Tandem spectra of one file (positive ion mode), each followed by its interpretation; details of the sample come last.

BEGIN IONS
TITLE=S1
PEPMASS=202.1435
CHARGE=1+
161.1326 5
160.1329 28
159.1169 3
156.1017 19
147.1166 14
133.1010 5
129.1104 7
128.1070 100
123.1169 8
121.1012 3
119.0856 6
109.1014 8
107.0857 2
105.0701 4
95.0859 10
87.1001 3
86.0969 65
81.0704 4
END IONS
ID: Tentative composition C10H20NO3+. The call may need more than this one scan. RT = 208 s.
Peak assignments: 81.0704: C6H9+ (C4H11NO3 lost) | 86.0969: C5H12N+ (C5H8O3 lost) | 95.0859: C7H11+ (C3H9NO3 lost) | 109.1014: C8H13+ (C2H7NO3 lost) | 119.0856: C9H11+ (CH9NO3 lost) | 123.1169: C9H15+ (CH5NO3 lost) | 128.1070: C7H14NO+ (C3H6O2 lost) | 156.1017: C8H14NO2+ (C2H6O lost) | 160.1329: C8H18NO2+ (C2H2O lost)

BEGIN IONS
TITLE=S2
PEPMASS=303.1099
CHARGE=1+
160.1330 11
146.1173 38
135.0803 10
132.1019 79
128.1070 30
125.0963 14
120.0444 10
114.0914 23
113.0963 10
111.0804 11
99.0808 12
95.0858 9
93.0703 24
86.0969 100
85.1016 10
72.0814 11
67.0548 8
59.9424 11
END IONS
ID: Composition C17H16N2NaO2+; not identified further. This ion alone may not settle the call. RT = 223 s

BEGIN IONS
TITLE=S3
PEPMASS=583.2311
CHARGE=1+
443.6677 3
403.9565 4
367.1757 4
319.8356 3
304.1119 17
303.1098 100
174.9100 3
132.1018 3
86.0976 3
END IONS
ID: [2M+Na]+ of C17H16N2O2, probably cyclopeptine, CN1C(=O)c2ccccc2NC(=O)C1Cc1ccccc1. Class: Benzodiazepines. This ion alone may not settle the call. RT = 223 s.
Peak assignments: 303.1098: C14H15N4O4+

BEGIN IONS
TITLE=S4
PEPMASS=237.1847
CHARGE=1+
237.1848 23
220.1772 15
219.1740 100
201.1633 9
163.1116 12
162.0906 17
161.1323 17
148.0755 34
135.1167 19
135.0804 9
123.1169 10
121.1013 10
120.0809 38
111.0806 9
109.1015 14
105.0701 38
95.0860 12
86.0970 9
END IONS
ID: Precursor loses H2O to 219.1740. Small ions: 163.1116 C11H15O+, 161.1323 C12H17+, 135.0804 C9H11O+, 123.1169 C9H15+, 111.0806 C7H11O+, 109.1015 C8H13+, 105.0701 C8H9+, 95.0860 C7H11+, 86.0970 C5H12N+. Formula: undetermined. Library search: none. RT = 217 s

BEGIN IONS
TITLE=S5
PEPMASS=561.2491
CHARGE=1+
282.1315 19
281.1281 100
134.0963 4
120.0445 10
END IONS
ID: [2M+H]+ of C17H16N2O2, probably cyclopeptine, CN1C(=O)c2ccccc2NC(=O)C1Cc1ccccc1. Class: Benzodiazepines. This ion alone may not settle the call. RT = 217 s.
Peak assignments: 120.0445: C7H6NO+ | 134.0963: C9H12N+ | 281.1281: C17H17N2O2+

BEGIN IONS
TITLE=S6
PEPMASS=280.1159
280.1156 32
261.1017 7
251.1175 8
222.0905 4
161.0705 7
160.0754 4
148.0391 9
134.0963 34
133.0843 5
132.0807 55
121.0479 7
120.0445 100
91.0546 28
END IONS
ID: Tentatively 3-benzylidene-4-methyl-1H-1,4-benzodiazepine-2,5-dione, CN1C(=O)c2ccccc2NC(=O)C1=Cc1ccccc1 (C17H14N2O2, [M+H]+). Class: Benzodiazepines. The selected precursor is its M+1 isotope peak. RT = 227 s

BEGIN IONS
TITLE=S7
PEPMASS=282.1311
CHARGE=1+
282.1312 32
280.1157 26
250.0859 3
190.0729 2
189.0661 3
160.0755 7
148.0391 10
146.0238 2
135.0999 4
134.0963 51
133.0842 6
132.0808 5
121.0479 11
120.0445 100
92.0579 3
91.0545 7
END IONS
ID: Tentatively cyclopeptine, CN1C(=O)c2ccccc2NC(=O)C1Cc1ccccc1 (C17H16N2O2, [M+H]+). The selected precursor is its M+1 isotope peak. RT = 230 s

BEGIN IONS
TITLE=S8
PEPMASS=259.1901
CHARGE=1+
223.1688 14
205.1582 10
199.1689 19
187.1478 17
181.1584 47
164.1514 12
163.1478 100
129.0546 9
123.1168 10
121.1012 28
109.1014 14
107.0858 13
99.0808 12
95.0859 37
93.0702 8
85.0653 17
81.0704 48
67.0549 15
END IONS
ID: Likely formula C14H26O4 ([M+H]+, ion C14H27O4+). RT = 230 s.
Peak assignments: 67.0549: C5H7+ (C9H20O4 lost) | 81.0704: C6H9+ (C8H18O4 lost) | 85.0653: C5H9O+ (C9H18O3 lost) | 93.0702: C7H9+ (C7H18O4 lost) | 95.0859: C7H11+ (C7H16O4 lost) | 99.0808: C6H11O+ (C8H16O3 lost) | 107.0858: C8H11+ (C6H16O4 lost) | 109.1014: C8H13+ (C6H14O4 lost) | 123.1168: C9H15+ (C5H12O4 lost) | 129.0546: C6H9O3+ (C8H18O lost) | 163.1478: C12H19+ (C2H8O4 lost) | 181.1584: C12H21O+ (C2H6O3 lost) | 187.1478: C14H19+ (H8O4 lost) | 199.1689: C12H23O2+ (C2H4O2 lost) | 205.1582: C14H21O+ (3 H2O lost) | 223.1688: C14H23O2+ (2 H2O lost)

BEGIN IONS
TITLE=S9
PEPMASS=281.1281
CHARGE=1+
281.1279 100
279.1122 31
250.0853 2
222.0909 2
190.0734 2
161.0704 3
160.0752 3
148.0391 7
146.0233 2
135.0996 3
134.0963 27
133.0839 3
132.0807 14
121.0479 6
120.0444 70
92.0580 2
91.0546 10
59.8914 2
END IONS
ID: [M+H]+ of C17H16N2O2, probably cyclopeptine, CN1C(=O)c2ccccc2NC(=O)C1Cc1ccccc1. Class: Benzodiazepines. RT = 226 s.
Possible structures for C17H16N2O2 [M+H]+ (probability): 84% cyclopeptine, CN1C(=O)c2ccccc2NC(=O)C1Cc1ccccc1 | 16% not listed
Peak assignments: 91.0546: C7H7+ benzyl/tropylium | 120.0444: C7H6NO+ (C10H11NO lost) | 132.0807: C9H10N+ (C8H7NO2 lost) | 134.0963: C9H12N+ (C8H5NO2 lost) | 148.0391: C8H6NO2+ (C9H11N lost) | 160.0752: C10H10NO+ (C7H7NO lost) | 281.1279: C17H17N2O2+ precursor

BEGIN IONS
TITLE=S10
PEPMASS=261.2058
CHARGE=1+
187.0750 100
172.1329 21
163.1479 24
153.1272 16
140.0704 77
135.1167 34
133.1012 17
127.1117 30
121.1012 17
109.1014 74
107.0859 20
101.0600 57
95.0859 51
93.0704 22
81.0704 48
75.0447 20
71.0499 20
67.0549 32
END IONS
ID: Small ions: 127.1117 C8H15O+, 101.0600 C5H9O2+. Formula: undetermined. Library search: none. RT = 217 s

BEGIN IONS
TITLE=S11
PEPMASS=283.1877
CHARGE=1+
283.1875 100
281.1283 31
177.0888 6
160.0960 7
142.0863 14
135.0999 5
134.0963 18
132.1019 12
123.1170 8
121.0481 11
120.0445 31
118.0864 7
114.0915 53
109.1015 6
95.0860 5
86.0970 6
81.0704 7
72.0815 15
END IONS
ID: Small ions: 134.0963 C9H12N+, 132.1019 C6H14NO2+, 118.0864 C5H12NO2+, 86.0970 C5H12N+, 81.0704 C6H9+. Formula: undetermined. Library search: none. RT = 215 s

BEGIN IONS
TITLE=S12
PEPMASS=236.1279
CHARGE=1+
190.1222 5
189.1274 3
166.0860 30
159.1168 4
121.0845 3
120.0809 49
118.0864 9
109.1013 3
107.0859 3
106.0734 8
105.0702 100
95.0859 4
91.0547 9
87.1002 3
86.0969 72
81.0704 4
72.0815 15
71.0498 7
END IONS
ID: Likely Phe-C4:0, CCCC(=O)NC(Cc1ccccc1)C(=O)O or a close isomer (C13H17NO3, [M+H]+). Class: Carboxylic acids and derivatives. RT = 197 s.
Possible structures for C13H17NO3 [M+H]+ (probability): 46% Phe-C4:0, CCCC(=O)NC(Cc1ccccc1)C(=O)O | 54% not listed
Peak assignments: 71.0498: C4H7O+ (C9H11NO2 lost) | 72.0815: C4H10N+ (C9H8O3 lost) | 86.0969: C5H12N+ (C8H6O3 lost) | 91.0547: C7H7+ (C6H11NO3 lost) | 95.0859: C7H11+ (C6H7NO3 lost) | 105.0702: C8H9+ (C5H9NO3 lost) | 118.0864: C5H12NO2+ (C8H6O lost) | 120.0809: C8H10N+ (C5H8O3 lost) | 166.0860: C9H12NO2+ (C4H6O lost) | 190.1222: C12H16NO+ (CH2O2 lost)

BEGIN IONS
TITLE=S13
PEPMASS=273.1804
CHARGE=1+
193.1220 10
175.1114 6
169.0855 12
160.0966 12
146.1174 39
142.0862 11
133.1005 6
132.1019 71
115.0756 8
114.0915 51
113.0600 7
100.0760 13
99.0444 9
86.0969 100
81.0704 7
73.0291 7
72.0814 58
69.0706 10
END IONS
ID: Small ions: 160.0966 C7H14NO3+, 146.1174 C7H16NO2+, 142.0862 C7H12NO2+, 132.1019 C6H14NO2+, 115.0756 C6H11O2+, 114.0915 C6H12NO+, 113.0600 C6H9O2+, 100.0760 C5H10NO+, 99.0444 C5H7O2+, 86.0969 C5H12N+, 81.0704 C6H9+. Possible markers: 86.0969 (leucine or isoleucine immonium). Formula: undetermined. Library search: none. RT = 197 s

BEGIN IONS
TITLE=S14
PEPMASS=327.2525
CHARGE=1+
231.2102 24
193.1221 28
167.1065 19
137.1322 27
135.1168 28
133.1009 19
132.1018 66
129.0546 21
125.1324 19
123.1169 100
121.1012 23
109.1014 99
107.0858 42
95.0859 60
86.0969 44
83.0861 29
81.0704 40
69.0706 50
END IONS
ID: Small ions: 129.0546 C6H9O3+, 125.1324 C9H17+, 123.1169 C9H15+, 109.1014 C8H13+, 107.0858 C8H11+, 95.0859 C7H11+, 86.0969 C5H12N+, 83.0861 C6H11+, 81.0704 C6H9+. Possible markers: 86.0969 (leucine or isoleucine immonium). Formula: undetermined. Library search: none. RT = 224 s

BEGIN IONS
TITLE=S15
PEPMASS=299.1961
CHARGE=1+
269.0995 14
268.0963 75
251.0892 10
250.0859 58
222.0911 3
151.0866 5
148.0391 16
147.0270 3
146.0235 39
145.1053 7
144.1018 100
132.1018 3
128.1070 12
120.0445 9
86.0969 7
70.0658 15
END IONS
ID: Likely formula C15H26N2O4 ([M+H]+, ion C15H27N2O4+). Class: Carboxylic acids and derivatives. This scan alone may not settle the call. RT = 210 s.
Peak assignments: 70.0658: C4H8N+ | 86.0969: C5H12N+ | 120.0445: C7H6NO+ (C8H21NO3 lost) | 128.1070: C7H14NO+ (C8H13NO3 lost) | 144.1018: C7H14NO2+ (C8H13NO2 lost) | 148.0391: C8H6NO2+ (C7H21NO2 lost) | 151.0866: C8H11N2O+ (C7H16O3 lost)

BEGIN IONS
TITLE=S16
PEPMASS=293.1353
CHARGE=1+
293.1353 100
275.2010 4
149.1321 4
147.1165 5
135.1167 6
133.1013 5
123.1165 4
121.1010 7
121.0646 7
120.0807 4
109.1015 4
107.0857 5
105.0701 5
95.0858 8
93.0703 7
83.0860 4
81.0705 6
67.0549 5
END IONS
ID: Small ions: 133.1013 C10H13+, 121.0646 C8H9O+, 120.0807 C8H10N+, 109.1015 C8H13+, 107.0857 C8H11+, 105.0701 C8H9+, 95.0858 C7H11+, 93.0703 C7H9+, 83.0860 C6H11+. Possible markers: 120.0807 (phenylalanine immonium). Formula: undetermined. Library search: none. RT = 228 s

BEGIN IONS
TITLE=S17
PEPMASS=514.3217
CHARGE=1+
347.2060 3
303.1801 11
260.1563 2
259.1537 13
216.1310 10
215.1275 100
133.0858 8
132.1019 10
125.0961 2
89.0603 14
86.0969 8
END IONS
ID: Likely formula C23H44O11 ([M+NH4]+, ion C23H48NO11+). RT = 210 s.
Possible structures for C23H44O11 [M+NH4]+ (probability): 15% O=C(O)CCCCCCCC(=O)OCCOCCOCCOCCOCCOCCOCCO (in silico) | 7% O=C(CCCCCCCC(=O)OCCOCCOCCOCCO)OCCOCCOCCO (in silico) | 78% not listed
Peak assignments: 89.0603: C4H9O2+ | 133.0858: C6H13O3+ | 215.1275: C11H19O4+ | 259.1537: C13H23O5+

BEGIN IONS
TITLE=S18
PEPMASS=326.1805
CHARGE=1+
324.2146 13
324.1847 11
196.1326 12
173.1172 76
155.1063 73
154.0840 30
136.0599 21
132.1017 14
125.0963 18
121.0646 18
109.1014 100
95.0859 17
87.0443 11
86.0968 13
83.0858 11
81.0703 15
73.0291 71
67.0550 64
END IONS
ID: Tentative composition C13H28NO8+. RT = 195 s.
Peak assignments: 67.0550: C5H7+ | 73.0291: C3H5O2+ | 81.0703: C6H9+ | 83.0858: C6H11+ | 87.0443: C4H7O2+ | 95.0859: C7H11+ | 109.1014: C8H13+ | 121.0646: C8H9O+ | 125.0963: C8H13O+ | 155.1063: C9H15O2+ (C4H13NO6 lost) | 173.1172: C9H17O3+ (C4H11NO5 lost) | 196.1326: C11H18NO2+ (C2H10O6 lost)

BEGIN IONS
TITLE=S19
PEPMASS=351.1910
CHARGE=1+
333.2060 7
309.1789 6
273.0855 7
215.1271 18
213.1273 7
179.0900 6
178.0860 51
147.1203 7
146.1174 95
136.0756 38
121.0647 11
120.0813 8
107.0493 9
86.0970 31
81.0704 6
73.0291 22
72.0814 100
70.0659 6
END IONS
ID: Tentative composition C18H27N2O5+. RT = 191 s.
Peak assignments: 70.0659: C4H8N+ | 72.0814: C4H10N+ | 73.0291: C3H5O2+ | 81.0704: C6H9+ | 86.0970: C5H12N+ | 107.0493: C7H7O+ | 120.0813: C8H10N+ | 121.0647: C8H9O+ | 136.0756: C8H10NO+ | 146.1174: C7H16NO2+ | 178.0860: C10H12NO2+ (C8H15NO3 lost) | 213.1273: C15H17O+ (C3H10N2O4 lost) | 215.1271: C11H19O4+ (C7H8N2O lost)

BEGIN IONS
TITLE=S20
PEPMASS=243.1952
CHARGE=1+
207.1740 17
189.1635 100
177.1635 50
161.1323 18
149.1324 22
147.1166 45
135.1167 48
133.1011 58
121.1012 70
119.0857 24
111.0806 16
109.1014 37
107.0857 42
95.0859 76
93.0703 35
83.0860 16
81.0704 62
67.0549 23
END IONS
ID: Precursor loses 2 H2O to 207.1740, 3 H2O to 189.1635. Small ions: 111.0806 C7H11O+, 109.1014 C8H13+, 95.0859 C7H11+, 83.0860 C6H11+, 81.0704 C6H9+. Formula: undetermined. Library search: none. RT = 197 s

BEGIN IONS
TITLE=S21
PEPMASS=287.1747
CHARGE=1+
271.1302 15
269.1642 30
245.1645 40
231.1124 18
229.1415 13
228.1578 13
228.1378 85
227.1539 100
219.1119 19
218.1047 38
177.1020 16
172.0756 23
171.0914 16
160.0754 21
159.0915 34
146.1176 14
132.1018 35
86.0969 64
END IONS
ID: Tentative composition C17H23N2O2+. RT = 221 s.
Peak assignments: 86.0969: C5H12N+ | 132.1018: C6H14NO2+ (C11H9N lost) | 146.1176: C7H16NO2+ (C10H7N lost) | 159.0915: C10H11N2+ (C7H12O2 lost) | 160.0754: C10H10NO+ (C7H13NO lost) | 171.0914: C11H11N2+ (C6H12O2 lost) | 172.0756: C11H10NO+ (C6H13NO lost) | 177.1020: C10H13N2O+ (C7H10O lost) | 218.1047: C12H14N2O2+• | 227.1539: C15H19N2+ (C2H4O2 lost) | 228.1378: C15H18NO+ (C2H5NO lost) | 231.1124: C13H15N2O2+ (C4H8 lost) | 245.1645: C15H21N2O+ (C2H2O lost)

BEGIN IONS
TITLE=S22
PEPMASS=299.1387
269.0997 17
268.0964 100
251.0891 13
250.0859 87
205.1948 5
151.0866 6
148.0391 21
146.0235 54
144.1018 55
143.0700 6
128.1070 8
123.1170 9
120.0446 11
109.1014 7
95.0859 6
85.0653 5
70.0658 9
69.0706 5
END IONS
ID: Tentative composition C17H19N2O3+. RT = 212 s.
Peak assignments: 69.0706: C5H9+ | 70.0658: C4H8N+ | 85.0653: C5H9O+ | 95.0859: C7H11+ | 109.1014: C8H13+ (C9H6N2O3 lost) | 120.0446: C7H6NO+ (C10H13NO2 lost) | 123.1170: C9H15+ (C8H4N2O3 lost) | 128.1070: C7H14NO+ (C10H5NO2 lost) | 143.0700: C7H11O3+ (C10H8N2 lost) | 144.1018: C7H14NO2+ (C10H5NO lost) | 148.0391: C8H6NO2+ (C9H13NO lost) | 151.0866: C8H11N2O+ (C9H8O2 lost) | 250.0859: C16H12NO2+ (CH7NO lost) | 268.0964: C16H14NO3+ (CH5N lost)

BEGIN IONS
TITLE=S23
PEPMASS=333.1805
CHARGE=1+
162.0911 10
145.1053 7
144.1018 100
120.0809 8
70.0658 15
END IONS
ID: Likely formula C18H24N2O4 ([M+H]+, ion C18H25N2O4+). RT = 215 s.
Peak assignments: 70.0658: C4H8N+ | 120.0809: C8H10N+ | 144.1018: C7H14NO2+ (C11H11NO2 lost) | 162.0911: C10H12NO+ (C8H13NO3 lost)

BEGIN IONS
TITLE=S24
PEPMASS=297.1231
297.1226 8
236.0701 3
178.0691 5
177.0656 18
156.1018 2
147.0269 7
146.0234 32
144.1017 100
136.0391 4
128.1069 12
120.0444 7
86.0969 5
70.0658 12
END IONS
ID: Composition C17H17N2O3+; not identified further. This scan alone may not settle the call. RT = 206 s

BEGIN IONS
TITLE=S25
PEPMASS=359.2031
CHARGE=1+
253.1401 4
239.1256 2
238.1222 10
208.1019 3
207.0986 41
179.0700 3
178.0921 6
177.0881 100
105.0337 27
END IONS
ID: Composition C14H27N6O5+; not identified further. Class: Organonitrogen compounds. RT = 225 s.
Possible structures for C14H28N6O6 [M+H-H2O]+ (probability): 30% COCN(CO)c1nc(N(COC)COC)nc(N(COC)COC)n1 | 70% not listed
Peak assignments: 105.0337: C7H5O+ | 207.0986: C7H15N2O5+ (C7H12N4 lost)

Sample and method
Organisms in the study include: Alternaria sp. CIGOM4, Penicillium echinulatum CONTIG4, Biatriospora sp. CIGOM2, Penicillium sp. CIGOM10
Acquired on: Q Exactive Plus
Sample metadata: material: fungal solid rice culture extract; extract: methanol-chloroform 1:1, defatted with hexane
Data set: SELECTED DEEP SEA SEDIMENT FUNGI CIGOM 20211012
